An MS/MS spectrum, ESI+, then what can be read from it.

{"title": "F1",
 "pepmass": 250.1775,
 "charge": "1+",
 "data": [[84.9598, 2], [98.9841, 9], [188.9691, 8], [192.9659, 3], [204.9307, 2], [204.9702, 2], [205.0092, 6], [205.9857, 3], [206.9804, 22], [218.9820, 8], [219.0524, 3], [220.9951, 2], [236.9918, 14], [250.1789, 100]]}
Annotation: Composition C13H25NNaO2+; not identified further. Another ion of the same compound would help confirm this. Eluted at 11.3 min.

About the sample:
Species: Mus musculus
Acquired on: Q Exactive HF
Study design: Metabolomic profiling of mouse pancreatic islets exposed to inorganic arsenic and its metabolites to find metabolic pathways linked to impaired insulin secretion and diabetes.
This injection: material: pancreatic islets
Project: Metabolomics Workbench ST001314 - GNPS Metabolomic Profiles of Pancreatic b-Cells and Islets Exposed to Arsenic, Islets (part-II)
